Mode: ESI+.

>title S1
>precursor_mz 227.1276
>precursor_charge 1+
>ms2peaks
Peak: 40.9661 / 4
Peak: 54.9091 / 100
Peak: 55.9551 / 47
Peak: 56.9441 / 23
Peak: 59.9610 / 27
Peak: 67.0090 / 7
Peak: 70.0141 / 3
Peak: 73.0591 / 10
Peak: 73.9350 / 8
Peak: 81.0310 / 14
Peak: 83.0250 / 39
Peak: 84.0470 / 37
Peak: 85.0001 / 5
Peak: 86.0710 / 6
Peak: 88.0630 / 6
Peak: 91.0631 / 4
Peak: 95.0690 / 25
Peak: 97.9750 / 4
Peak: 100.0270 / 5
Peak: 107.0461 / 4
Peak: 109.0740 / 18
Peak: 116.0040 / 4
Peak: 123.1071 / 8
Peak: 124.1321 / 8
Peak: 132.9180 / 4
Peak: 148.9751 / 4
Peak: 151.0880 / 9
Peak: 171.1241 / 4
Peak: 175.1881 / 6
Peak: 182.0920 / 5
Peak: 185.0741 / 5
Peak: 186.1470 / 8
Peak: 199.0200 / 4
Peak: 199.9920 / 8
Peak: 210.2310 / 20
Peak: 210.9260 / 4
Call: The ion is C12H19O4+. A better scan would help confirm this. Much of the strong signal is not assigned to this ion. RT 47 s.

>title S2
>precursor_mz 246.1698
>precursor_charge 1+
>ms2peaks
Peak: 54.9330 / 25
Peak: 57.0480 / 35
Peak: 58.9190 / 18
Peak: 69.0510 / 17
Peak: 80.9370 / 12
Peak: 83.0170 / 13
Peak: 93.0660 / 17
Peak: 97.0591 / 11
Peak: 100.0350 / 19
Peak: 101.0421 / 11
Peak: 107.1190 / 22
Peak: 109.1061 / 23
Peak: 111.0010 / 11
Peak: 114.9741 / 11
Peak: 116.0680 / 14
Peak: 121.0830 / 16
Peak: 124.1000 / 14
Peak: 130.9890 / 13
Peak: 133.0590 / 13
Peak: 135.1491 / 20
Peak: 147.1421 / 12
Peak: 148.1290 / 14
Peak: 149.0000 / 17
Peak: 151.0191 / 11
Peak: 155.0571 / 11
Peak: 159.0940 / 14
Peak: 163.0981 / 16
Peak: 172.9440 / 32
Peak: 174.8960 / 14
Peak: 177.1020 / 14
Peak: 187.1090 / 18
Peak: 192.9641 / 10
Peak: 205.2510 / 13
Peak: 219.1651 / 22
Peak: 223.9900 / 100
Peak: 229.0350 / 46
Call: Ion formula probably C12H24NO4+. Much of the strong signal is not assigned to this ion. RT 47 s.

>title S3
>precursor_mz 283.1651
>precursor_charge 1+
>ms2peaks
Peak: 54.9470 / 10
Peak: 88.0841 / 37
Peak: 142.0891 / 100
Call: Ion formula probably C14H23N2O4+. A better scan would help confirm this. Much of the strong signal is not assigned to this ion. RT 49 s.

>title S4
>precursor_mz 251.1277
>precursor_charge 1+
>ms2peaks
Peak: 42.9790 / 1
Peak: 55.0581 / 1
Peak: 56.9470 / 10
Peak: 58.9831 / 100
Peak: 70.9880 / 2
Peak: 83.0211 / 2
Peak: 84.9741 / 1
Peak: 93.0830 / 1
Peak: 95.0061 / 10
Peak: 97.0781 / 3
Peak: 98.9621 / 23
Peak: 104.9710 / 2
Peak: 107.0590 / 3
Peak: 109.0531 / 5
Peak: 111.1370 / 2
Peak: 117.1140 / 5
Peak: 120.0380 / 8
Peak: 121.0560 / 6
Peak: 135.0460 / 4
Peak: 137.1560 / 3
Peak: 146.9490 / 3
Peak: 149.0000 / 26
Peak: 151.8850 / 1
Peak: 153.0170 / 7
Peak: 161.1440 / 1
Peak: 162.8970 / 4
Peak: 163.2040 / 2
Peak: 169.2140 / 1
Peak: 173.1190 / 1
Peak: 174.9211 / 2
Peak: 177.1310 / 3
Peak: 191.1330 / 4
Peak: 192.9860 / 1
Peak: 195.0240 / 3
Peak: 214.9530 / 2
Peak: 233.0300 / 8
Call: The ion is C14H19O4+. A better scan would help confirm this. Much of the strong signal is not assigned to this ion. RT 48 s.

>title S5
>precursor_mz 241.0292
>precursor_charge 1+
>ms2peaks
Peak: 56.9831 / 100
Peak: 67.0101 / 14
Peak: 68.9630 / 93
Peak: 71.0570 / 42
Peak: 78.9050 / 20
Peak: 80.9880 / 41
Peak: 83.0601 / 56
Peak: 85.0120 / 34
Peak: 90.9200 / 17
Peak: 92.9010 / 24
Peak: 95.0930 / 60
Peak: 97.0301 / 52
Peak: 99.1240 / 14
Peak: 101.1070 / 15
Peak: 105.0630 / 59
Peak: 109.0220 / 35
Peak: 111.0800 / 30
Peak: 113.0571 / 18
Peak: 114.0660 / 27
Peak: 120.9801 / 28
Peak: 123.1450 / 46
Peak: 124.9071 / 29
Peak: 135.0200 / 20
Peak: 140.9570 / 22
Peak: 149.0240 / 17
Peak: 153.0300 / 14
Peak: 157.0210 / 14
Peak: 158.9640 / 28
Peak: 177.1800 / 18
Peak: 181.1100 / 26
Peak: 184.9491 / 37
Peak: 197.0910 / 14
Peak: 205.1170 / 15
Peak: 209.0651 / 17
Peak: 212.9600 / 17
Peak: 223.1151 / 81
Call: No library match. No formula scored well. RT 48 s.

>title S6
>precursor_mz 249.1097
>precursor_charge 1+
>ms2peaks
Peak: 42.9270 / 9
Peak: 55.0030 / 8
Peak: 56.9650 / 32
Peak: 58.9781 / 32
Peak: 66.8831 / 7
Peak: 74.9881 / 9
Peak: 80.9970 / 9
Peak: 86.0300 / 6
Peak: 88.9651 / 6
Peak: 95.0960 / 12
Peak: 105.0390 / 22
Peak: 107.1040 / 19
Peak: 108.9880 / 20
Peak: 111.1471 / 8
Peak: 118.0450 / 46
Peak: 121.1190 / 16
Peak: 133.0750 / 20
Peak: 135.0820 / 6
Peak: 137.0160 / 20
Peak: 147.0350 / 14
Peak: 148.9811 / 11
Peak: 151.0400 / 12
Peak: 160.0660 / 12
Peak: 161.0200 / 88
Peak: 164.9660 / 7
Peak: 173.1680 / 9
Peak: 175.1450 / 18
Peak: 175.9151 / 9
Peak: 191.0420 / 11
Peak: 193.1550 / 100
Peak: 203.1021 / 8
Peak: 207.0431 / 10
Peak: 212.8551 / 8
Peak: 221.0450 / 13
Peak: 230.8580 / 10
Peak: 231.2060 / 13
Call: Ion formula probably C12H18NaO4+. Another ion of the same compound would help confirm this. Much of the strong signal is not assigned to this ion. RT 49 s.

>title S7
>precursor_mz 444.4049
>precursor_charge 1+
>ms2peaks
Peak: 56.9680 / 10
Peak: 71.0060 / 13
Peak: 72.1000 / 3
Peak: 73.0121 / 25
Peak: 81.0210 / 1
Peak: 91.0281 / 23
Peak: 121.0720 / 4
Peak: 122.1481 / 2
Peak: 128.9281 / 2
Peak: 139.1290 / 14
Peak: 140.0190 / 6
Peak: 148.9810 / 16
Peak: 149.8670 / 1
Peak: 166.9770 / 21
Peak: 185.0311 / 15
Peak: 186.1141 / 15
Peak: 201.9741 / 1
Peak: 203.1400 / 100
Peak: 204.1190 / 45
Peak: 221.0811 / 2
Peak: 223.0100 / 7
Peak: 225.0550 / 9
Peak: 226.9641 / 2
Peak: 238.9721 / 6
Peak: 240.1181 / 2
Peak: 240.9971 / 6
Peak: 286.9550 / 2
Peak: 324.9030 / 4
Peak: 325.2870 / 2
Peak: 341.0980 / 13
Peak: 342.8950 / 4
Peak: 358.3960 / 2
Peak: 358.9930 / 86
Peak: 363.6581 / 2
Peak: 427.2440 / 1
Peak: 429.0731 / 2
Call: Ion formula probably C26H54NO4+. A better scan would help confirm this. Much of the strong signal is not assigned to this ion. RT 48 s.

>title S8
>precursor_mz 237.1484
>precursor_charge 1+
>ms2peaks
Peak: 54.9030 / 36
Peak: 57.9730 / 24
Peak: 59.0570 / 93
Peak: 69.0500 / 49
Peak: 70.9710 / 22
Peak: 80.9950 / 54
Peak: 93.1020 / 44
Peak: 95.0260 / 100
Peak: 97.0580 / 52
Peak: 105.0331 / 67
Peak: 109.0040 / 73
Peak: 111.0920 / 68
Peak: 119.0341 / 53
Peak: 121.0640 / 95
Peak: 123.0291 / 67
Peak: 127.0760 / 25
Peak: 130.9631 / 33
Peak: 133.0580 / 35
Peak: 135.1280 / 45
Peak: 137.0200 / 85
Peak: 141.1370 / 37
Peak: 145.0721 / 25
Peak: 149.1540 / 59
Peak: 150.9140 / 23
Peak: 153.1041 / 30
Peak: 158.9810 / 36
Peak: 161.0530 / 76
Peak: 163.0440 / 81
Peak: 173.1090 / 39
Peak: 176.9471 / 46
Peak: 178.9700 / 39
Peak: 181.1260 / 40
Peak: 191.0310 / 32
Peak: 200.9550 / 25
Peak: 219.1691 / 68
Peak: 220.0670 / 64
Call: Ion formula probably C14H21O3+. Much of the strong signal is not assigned to this ion. RT 49 s.

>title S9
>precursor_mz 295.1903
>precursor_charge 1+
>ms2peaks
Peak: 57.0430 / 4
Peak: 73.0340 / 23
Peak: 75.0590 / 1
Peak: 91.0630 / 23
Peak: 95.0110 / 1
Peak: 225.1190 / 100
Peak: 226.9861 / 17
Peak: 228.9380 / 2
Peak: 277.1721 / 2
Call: Reads as siloxane background ion. A better scan would help confirm this. RT 49 s.

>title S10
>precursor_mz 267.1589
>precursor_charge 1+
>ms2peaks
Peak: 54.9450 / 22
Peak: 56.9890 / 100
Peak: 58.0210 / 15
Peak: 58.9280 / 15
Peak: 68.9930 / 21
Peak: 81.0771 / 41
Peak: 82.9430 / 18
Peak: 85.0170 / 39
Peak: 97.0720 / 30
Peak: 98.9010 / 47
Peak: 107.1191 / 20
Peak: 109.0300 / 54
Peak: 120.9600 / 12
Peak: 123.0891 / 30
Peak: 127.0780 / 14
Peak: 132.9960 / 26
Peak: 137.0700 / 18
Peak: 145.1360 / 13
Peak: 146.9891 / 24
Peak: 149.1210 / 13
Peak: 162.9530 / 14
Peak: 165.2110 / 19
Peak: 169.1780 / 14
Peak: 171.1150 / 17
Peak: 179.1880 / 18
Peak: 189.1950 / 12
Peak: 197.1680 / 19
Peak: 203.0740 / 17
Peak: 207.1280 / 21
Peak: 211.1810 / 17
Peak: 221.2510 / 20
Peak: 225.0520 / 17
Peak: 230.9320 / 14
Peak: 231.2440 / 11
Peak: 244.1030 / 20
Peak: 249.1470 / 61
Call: Ion formula probably C15H23O4+. Much of the strong signal is not assigned to this ion. RT 47 s.

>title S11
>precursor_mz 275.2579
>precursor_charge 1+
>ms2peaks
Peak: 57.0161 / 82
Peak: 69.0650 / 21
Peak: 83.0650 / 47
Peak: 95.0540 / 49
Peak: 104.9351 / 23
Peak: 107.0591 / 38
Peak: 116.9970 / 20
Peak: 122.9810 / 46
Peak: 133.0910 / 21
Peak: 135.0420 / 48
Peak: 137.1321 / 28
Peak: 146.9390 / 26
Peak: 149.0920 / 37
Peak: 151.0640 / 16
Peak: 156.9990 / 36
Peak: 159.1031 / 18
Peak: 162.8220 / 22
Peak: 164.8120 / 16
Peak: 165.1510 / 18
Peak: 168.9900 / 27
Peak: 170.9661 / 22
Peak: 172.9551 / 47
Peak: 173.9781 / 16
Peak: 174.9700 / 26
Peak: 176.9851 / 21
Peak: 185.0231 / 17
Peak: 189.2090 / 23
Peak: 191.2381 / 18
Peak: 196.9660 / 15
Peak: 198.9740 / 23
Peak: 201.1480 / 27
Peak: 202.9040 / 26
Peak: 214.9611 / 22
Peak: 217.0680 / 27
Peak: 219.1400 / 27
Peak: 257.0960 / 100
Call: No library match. No formula scored well. RT 47 s.

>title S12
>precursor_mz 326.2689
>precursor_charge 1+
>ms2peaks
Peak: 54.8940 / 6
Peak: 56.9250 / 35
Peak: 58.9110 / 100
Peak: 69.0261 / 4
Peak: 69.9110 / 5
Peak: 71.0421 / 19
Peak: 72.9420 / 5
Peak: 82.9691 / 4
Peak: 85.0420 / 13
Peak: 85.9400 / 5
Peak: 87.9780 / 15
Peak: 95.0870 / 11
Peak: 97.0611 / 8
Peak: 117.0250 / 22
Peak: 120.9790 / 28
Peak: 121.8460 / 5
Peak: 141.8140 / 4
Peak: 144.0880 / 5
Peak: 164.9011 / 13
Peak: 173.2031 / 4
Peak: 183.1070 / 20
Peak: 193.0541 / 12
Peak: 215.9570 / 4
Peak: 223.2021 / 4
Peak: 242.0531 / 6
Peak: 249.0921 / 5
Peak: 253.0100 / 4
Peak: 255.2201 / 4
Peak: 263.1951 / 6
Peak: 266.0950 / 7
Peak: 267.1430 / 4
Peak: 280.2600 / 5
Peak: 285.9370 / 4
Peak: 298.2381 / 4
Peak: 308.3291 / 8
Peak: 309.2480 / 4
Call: Ion formula probably C19H36NO3+. Much of the strong signal is not assigned to this ion. RT 48 s.

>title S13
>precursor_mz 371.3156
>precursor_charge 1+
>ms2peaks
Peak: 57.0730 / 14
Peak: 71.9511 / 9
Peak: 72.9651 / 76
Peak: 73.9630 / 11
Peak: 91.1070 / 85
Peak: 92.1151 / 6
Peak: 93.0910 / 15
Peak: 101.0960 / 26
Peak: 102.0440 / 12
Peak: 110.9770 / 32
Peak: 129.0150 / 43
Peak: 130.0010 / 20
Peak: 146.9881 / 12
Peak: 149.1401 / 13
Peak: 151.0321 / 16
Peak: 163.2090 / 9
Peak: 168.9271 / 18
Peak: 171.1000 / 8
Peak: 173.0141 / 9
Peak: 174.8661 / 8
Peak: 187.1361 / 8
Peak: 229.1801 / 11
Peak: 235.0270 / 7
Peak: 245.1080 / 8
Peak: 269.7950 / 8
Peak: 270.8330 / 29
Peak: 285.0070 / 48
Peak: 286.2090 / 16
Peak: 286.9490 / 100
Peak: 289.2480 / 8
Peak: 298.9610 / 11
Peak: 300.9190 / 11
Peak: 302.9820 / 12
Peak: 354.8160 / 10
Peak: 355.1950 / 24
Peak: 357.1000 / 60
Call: Ion formula probably C22H43O4+. Much of the strong signal is not assigned to this ion. RT 48 s.

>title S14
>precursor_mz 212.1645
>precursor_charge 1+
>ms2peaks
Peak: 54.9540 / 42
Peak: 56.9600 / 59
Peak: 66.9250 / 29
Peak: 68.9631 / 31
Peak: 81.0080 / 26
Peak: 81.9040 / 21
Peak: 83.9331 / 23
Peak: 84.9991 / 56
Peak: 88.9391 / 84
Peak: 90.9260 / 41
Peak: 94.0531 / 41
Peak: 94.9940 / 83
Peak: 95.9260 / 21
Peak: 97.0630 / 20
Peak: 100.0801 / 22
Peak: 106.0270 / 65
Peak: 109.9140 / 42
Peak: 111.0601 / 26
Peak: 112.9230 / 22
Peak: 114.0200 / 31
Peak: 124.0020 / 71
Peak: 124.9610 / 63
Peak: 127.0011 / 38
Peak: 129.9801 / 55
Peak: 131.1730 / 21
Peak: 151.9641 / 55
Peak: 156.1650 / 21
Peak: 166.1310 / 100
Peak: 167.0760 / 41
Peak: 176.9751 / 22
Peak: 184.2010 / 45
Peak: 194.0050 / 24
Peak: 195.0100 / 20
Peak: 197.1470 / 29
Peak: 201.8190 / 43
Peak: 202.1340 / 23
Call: Ion formula probably C12H22NO2+. RT 47 s.

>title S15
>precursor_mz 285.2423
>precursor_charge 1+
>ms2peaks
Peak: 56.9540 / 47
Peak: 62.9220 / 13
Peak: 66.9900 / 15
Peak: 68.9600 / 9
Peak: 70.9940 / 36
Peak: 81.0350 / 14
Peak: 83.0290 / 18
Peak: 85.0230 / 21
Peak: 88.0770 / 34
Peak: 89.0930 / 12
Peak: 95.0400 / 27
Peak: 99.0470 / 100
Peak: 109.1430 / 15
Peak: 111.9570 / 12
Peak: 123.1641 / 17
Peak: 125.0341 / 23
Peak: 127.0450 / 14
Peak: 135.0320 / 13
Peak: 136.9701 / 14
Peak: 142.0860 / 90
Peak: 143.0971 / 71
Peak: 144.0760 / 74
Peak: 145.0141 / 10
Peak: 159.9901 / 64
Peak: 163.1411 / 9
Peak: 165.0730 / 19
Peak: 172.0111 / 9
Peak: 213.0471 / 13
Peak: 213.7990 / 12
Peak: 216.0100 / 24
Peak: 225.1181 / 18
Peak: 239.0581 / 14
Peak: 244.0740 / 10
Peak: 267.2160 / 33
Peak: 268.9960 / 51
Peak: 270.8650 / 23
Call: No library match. No formula scored well. RT 49 s.

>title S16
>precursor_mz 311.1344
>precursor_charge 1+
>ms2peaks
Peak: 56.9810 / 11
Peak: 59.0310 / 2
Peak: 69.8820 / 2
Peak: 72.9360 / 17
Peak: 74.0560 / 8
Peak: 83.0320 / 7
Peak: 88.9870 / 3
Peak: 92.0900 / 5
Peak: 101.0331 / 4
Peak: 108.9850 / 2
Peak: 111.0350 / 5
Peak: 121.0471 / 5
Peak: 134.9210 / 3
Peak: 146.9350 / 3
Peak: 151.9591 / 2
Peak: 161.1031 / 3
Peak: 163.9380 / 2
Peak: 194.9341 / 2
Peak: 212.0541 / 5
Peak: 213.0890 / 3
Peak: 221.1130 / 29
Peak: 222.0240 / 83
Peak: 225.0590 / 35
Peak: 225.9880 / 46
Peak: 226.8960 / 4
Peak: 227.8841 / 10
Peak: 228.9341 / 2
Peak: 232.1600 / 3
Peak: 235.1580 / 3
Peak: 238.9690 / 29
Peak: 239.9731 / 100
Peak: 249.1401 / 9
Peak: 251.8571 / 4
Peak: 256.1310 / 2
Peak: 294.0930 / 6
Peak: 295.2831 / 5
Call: Reads as siloxane background ion. A better scan would help confirm this. RT 48 s.

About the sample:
Species: Homo sapiens
Instrument: Orbitrap Eclipse
Material: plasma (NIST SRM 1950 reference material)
Method: MS/MS in quadrupole linear ion trap
Study: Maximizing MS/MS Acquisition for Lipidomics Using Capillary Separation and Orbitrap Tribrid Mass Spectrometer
Keywords: lipidomics, nanoLC, tribrid instrument
Accession: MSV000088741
